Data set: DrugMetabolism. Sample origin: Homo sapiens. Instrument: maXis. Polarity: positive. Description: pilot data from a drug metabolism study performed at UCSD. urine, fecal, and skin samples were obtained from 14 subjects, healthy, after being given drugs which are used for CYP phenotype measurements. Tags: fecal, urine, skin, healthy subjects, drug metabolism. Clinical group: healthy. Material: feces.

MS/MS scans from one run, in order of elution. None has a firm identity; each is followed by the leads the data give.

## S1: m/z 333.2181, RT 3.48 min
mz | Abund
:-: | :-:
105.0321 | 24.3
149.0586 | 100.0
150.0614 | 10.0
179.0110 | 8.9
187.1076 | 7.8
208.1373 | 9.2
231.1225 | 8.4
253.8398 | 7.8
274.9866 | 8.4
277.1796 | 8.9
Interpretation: Ranked ion formulas (unconfirmed): C19H29N2O3+ 0.20.

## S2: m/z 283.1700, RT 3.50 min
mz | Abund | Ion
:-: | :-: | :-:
107.0471 | 82.9 | C7H7O+
108.0511 | 15.1 | 
133.0642 | 20.8 | C9H9O+
164.9086 | 12.8 | 
175.1139 | 12.4 | 
189.1284 | 42.9 | C13H17O+ loss of C6H6O
190.1344 | 14.4 | 
193.1153 | 12.8 | 
248.1370 | 12.8 | 
283.1686 | 100.0 | C19H23O2+ (precursor)
Interpretation: C19H23O2+; most likely C19H22O2 as [M+H]+. No structure assigned. A better scan would help confirm this.

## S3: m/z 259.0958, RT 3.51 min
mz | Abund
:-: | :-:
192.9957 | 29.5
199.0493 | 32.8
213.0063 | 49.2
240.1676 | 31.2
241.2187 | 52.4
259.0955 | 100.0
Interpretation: Tentative composition C13H16NaO4+. A better scan would help confirm this.

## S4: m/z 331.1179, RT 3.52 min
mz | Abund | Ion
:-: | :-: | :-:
99.9934 | 8.3 | 
149.0588 | 100.0 | C9H9O2+
149.1730 | 10.0 | 
192.1069 | 9.3 | 
230.9526 | 11.0 | 
249.0817 | 9.7 | 
253.0128 | 10.3 | 
287.2671 | 12.1 | 
303.1316 | 13.5 | 
331.1162 | 51.4 | C18H19O6+ (precursor)
Interpretation: C18H19O6+; most likely C18H18O6 as [M+H]+. No structure assigned. A better scan would help confirm this.
Candidates for C18H18O6 [M+H]+, with the chance of each: O=C(OCCOCCOC(=O)c1ccc(O)cc1)c1ccccc1 (in silico), p=0.15; O=C(OCCOCCOC(=O)c1ccccc1O)c1ccccc1 (in silico), p=0.06; something else, p=0.79

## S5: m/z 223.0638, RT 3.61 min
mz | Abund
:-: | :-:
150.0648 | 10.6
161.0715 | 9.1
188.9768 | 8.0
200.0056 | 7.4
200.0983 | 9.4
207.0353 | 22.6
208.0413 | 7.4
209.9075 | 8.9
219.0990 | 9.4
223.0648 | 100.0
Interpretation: Reads as siloxane background ion. A better scan would help confirm this.

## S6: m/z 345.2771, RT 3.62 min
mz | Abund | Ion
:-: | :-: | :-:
123.0765 | 11.8 | C3H11N2O3+
163.0739 | 35.8 | C10H11O2+
164.0854 | 16.3 | 
213.1114 | 9.6 | 
226.2162 | 100.0 | C14H28NO+
227.2188 | 17.9 | 
239.1070 | 12.1 | 
245.1233 | 10.2 | 
300.1840 | 9.3 | 
345.2790 | 36.4 | 
Interpretation: Tentative composition C18H37N2O4+. A better scan would help confirm this.
Candidates for C18H36N2O4 [M+H]+, with the chance of each: CCCCCCCCCCCC(=O)NCCN(CCO)CC(=O)O, p=0.30; something else, p=0.70

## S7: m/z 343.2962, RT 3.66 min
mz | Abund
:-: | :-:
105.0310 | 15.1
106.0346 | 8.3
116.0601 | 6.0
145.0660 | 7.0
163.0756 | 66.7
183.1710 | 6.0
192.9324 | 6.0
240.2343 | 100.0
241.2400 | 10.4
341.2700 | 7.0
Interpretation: Composition C19H39N2O3+; not identified further. A better scan would help confirm this.

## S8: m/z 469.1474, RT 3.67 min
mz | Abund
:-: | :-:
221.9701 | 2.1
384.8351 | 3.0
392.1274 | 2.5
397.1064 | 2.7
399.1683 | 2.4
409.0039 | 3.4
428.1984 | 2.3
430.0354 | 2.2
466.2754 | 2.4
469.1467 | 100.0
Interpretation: Composition C23H26NaO9+; not identified further. Another ion of the same compound would help confirm this.

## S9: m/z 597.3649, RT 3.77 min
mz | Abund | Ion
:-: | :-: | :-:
180.1018 | 100.0 | C10H14NO2+
181.1045 | 13.5 | 
305.1873 | 83.5 | 
306.1906 | 16.3 | 
597.3641 | 24.9 | C33H49N4O6+ (precursor)
Interpretation: [M+H]+ of C33H48N4O6, probably Stercobilinogen, CCC1C(=O)NC(Cc2[nH]c(Cc3[nH]c(CC4NC(=O)C(C)C4CC)c(C)c3CCC(=O)O)c(CCC(=O)O)c2C)C1C.
Candidates for C33H48N4O6 [M+H]+, with the chance of each: Stercobilinogen, CCC1C(=O)NC(Cc2[nH]c(Cc3[nH]c(CC4NC(=O)C(C)C4CC)c(C)c3CCC(=O)O)c(CCC(=O)O)c2C)C1C, p=0.72; something else, p=0.28

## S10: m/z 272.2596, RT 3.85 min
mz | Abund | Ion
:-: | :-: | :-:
147.0441 | 10.4 | 
154.9349 | 13.2 | 
171.1041 | 8.2 | 
194.9450 | 8.2 | 
228.9719 | 10.0 | 
247.9617 | 7.9 | 
254.2494 | 100.0 | C16H32NO+ loss of H2O
254.9874 | 7.9 | 
255.2551 | 26.4 | 
272.2579 | 54.3 | C16H34NO2+ (precursor)
Interpretation: Tentative composition C16H34NO2+.

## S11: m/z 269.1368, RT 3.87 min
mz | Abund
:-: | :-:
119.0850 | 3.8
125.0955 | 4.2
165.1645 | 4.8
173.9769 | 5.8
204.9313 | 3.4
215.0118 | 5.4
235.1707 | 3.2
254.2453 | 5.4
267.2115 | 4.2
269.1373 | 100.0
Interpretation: Composition C14H21O5+; not identified further. A better scan would help confirm this.

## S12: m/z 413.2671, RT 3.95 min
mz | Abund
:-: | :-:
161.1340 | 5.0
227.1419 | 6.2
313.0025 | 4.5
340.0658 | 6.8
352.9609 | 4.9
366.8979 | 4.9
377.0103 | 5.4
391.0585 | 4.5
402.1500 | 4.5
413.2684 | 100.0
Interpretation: Tentative composition C24H38NaO4+. A better scan would help confirm this.

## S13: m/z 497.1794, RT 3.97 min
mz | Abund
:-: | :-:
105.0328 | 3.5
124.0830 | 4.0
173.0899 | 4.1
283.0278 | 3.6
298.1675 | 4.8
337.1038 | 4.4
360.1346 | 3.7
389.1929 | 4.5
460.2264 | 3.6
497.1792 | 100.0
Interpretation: Composition C25H30NaO9+; not identified further. A better scan would help confirm this.

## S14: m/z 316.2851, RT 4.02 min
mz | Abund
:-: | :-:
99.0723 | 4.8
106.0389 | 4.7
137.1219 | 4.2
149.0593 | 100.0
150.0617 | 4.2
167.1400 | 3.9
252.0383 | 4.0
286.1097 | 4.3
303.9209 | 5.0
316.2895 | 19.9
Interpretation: Tentative composition C18H38NO3+. A better scan would help confirm this.

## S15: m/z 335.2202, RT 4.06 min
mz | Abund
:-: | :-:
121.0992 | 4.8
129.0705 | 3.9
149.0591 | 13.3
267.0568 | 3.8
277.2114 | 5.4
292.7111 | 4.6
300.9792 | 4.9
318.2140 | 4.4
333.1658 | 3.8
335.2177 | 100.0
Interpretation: Tentative composition C18H32NaO4+. A better scan would help confirm this.

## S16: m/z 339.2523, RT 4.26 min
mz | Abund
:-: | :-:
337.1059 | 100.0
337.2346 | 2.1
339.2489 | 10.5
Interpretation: Tentative composition C18H36NaO4+. A better scan would help confirm this. Much of the strong signal is not assigned to this ion.

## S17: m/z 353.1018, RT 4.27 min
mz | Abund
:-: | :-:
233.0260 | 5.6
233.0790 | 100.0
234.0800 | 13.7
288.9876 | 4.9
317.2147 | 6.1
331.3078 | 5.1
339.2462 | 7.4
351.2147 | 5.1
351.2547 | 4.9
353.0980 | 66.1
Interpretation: C18H18NaO6+; most likely C18H18O6 as [M+Na]+. No structure assigned. A better scan would help confirm this.
Candidates for C18H18O6 [M+Na]+, with the chance of each: O=C(OCCOCCOC(=O)c1ccccc1O)c1ccccc1 (in silico), p=0.18; something else, p=0.82

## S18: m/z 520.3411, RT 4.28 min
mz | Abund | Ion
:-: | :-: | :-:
104.1046 | 9.3 | 
184.0725 | 46.9 | C5H15NO4P+
249.1903 | 5.8 | 
337.2713 | 23.3 | C21H37O3+
338.2826 | 5.6 | 
424.6990 | 5.4 | 
502.2437 | 8.6 | 
504.2538 | 6.0 | 
511.2344 | 6.5 | 
520.3418 | 100.0 | C26H51NO7P+ (precursor)
Interpretation: Tentatively the lipid LPC 18:2 (C26H50NO7P, [M+H]+).

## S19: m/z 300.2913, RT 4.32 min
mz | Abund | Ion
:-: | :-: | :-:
125.0222 | 5.2 | 
160.9811 | 4.8 | 
222.9425 | 4.6 | 
253.2723 | 4.6 | 
265.2599 | 4.6 | 
280.1527 | 5.4 | 
282.2797 | 100.0 | C18H36NO+ loss of H2O
283.2346 | 4.6 | 
283.2813 | 10.6 | 
295.0233 | 4.6 | 
Interpretation: C18H38NO2+; most likely C18H37NO2 as [M+H]+. No structure assigned.

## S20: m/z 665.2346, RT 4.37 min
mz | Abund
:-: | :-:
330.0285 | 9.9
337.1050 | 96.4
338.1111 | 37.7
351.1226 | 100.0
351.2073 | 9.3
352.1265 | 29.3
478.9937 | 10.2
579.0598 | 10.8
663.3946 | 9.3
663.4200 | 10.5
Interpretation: Ranked ion formulas (unconfirmed): C39H37O10+ 0.15.

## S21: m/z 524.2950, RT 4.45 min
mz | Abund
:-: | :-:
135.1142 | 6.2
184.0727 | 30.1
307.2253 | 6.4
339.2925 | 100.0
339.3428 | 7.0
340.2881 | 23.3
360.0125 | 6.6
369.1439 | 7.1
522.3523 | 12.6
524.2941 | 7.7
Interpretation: Composition C24H47NO9P+; not identified further. A better scan would help confirm this.

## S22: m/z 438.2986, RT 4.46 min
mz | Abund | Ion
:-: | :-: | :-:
155.0118 | 4.7 | 
198.0518 | 2.6 | C5H13NO5P+
266.2844 | 26.6 | C18H36N+
267.2845 | 9.1 | 
284.2991 | 13.6 | 
285.2976 | 10.0 | 
364.2564 | 7.3 | C18H39NO4P+ loss of C3H6O2
395.2612 | 3.8 | 
420.2879 | 9.7 | C21H43NO5P+ loss of H2O
438.2980 | 100.0 | C21H45NO6P+ (precursor)
Interpretation: Tentatively the lipid LPE O-16:1 (C21H44NO6P, [M+H]+).

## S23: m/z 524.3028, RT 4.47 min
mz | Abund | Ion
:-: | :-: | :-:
184.0726 | 59.9 | C5H15NO4P+
337.2791 | 10.4 | 
339.2903 | 100.0 | C21H39O3+
340.2887 | 15.1 | 
341.3081 | 11.8 | 
380.6692 | 9.9 | 
413.2443 | 8.8 | C22H38O5P+
464.7971 | 9.9 | 
522.3123 | 48.3 | 
522.3549 | 50.5 | 
Interpretation: C24H47NO9P+; most likely C24H46NO9P as [M+H]+. No structure assigned. A better scan would help confirm this.

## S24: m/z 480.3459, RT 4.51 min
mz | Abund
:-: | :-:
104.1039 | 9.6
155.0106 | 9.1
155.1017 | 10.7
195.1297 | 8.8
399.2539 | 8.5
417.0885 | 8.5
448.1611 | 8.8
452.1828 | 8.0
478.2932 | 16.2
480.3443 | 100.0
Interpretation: Tentative composition C24H51NO6P+. A better scan would help confirm this.

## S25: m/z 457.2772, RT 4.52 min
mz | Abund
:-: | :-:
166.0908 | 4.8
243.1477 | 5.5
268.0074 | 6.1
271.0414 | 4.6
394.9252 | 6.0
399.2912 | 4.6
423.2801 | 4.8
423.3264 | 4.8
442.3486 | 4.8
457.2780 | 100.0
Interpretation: Tentative composition C22H42NaO8+. Another ion of the same compound would help confirm this.

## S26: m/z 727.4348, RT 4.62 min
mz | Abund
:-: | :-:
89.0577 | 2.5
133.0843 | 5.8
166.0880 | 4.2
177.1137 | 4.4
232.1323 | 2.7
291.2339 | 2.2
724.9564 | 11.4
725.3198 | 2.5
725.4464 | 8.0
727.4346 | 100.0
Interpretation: Low-mass fragments fit 89.0577 C4H9O2+.

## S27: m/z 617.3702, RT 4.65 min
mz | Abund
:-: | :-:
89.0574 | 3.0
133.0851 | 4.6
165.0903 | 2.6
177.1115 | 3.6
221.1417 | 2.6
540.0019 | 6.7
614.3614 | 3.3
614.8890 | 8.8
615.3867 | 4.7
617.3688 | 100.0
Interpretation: Tentative composition C28H57O14+. A better scan would help confirm this.

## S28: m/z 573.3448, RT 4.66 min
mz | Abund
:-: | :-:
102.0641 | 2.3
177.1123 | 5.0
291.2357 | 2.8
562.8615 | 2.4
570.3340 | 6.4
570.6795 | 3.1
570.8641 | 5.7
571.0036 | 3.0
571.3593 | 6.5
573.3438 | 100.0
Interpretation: Low-mass fragments fit 102.0641 C3H8N3O+.

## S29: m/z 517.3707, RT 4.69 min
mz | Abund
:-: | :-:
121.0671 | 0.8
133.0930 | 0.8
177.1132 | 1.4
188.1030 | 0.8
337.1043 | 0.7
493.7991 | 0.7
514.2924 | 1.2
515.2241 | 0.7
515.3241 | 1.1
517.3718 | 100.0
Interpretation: Tentative composition C26H54NaO8+. A better scan would help confirm this.

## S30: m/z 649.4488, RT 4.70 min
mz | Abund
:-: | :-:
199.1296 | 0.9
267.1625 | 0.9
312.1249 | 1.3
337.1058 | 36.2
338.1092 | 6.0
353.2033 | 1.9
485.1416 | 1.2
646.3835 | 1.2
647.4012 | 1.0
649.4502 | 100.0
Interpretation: Tentative composition C32H66NaO11+. Another ion of the same compound would help confirm this.

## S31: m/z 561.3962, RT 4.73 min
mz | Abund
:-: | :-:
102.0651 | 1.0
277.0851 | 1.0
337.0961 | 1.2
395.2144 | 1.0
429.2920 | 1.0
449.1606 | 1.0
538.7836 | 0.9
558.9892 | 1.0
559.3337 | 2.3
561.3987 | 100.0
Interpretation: Tentative composition C28H58NaO9+. A better scan would help confirm this.

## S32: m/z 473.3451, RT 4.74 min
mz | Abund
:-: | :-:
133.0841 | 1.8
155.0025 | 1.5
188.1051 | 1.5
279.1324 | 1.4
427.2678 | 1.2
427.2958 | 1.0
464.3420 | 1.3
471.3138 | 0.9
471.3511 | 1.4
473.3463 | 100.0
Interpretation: Tentative composition C26H49O7+. A better scan would help confirm this.

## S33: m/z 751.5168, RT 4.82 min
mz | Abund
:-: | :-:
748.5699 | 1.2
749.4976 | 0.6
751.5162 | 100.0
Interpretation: Composition C37H76NaO13+; not identified further. Another ion of the same compound would help confirm this.

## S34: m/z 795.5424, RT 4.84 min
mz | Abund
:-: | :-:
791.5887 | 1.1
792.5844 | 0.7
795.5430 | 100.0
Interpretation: Tentative composition C39H80NaO14+. Another ion of the same compound would help confirm this.
